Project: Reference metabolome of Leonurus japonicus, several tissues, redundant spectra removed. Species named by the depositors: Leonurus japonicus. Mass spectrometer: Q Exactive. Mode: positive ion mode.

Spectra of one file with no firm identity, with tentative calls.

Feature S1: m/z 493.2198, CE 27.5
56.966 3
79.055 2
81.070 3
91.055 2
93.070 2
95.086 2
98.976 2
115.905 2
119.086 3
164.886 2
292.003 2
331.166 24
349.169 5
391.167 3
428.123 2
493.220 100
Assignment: Small ions: 119.086 C9H11+, 95.086 C7H11+, 93.070 C7H9+, 91.055 C7H7+, 81.070 C6H9+. No formula scored well. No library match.

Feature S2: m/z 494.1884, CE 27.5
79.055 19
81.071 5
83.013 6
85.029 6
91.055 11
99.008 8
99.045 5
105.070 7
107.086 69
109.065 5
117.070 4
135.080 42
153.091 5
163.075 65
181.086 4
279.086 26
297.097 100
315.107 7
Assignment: Small ions: 135.080 C9H11O+, 109.065 C7H9O+, 107.086 C8H11+, 105.070 C8H9+, 99.008 C4H3O3+, 91.055 C7H7+, 85.029 C4H5O2+, 83.013 C4H3O2+, 79.055 C6H7+. No formula scored well. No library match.

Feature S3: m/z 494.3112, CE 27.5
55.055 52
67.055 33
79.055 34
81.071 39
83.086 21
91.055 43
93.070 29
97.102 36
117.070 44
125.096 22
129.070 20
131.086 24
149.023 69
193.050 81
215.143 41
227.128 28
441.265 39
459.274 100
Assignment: Ion C27H44NO7+, likely [M+NH4]+ of C27H40O7; structure open. Confidence 0.87.
Fragment ions: 55.055 C4H7+; 67.055 C5H7+; 79.055 C6H7+; 81.071 C6H9+; 83.086 C6H11+; 91.055 C7H7+; 93.070 C7H9+; 97.102 C7H13+; 117.070 C9H9+; 125.096 C8H13O+; 129.070 C10H9+; 131.086 C10H11+; 149.023 C8H5O3+; 193.050 C10H9O4+; 215.143 C15H19O+; 227.128 C12H19O4+; 441.265 C27H37O5+ (2 H2O + NH3 lost); 459.274 C27H39O6+ (H2O + NH3 lost)

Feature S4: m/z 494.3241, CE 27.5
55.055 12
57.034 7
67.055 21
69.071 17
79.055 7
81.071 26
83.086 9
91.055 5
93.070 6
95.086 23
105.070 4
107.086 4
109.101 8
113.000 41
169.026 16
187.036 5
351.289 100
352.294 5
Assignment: Ion formula probably C24H49NO7P+. Confidence 0.83.
Fragment ions: 55.055 C4H7+; 57.034 C3H5O+; 67.055 C5H7+; 69.071 C5H9+; 79.055 C6H7+; 81.071 C6H9+; 83.086 C6H11+; 91.055 C7H7+; 93.070 C7H9+; 95.086 C7H11+; 105.070 C8H9+; 107.086 C8H11+; 109.101 C8H13+; 113.000 CH6O4P+; 169.026 C4H10O5P+; 187.036 C4H12O6P+; 351.289 C22H39O3+ (C2H10NO4P lost)

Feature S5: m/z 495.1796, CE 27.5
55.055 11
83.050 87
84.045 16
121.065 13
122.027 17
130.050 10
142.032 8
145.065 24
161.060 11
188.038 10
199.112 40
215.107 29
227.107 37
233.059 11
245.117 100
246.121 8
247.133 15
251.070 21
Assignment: Small ions: 130.050 C5H8NO3+, 121.065 C8H9O+, 84.045 C4H6NO+, 83.050 C5H7O+. Possible markers: 84.045 (glutamate or glutamine fragment). Ranked ion formulas (unconfirmed): C23H31N2O8S+, score 0.46. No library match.

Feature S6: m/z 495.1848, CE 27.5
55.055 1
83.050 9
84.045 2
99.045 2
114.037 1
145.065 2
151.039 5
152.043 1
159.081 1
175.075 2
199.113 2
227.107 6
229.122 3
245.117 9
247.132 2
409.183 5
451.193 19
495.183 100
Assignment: Small ions: 99.045 C5H7O2+, 84.045 C4H6NO+, 83.050 C5H7O+. No formula scored well. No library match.

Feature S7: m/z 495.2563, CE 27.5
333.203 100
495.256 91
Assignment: Ion formula probably C24H40NaO9+. Confidence 0.81.
Fragment ions: 333.203 C18H30NaO4+ (C6H10O5 lost); 495.256 precursor

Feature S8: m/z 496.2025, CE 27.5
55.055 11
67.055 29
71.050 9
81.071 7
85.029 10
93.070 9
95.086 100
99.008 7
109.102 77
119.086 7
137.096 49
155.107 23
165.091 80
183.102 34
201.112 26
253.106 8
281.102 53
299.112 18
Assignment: Ion formula probably C20H34NO13+. Confidence 0.63.
Fragment ions: 55.055 C4H7+; 67.055 C5H7+; 71.050 C4H7O+; 81.071 C6H9+; 85.029 C4H5O2+; 93.070 C7H9+; 95.086 C7H11+; 99.008 C4H3O3+; 109.102 C8H13+; 119.086 C9H11+; 137.096 C9H13O+; 155.107 C9H15O2+; 165.091 C10H13O2+; 183.102 C10H15O3+; 201.112 C10H17O4+; 299.112 C14H19O7+ (C6H15NO6 lost)
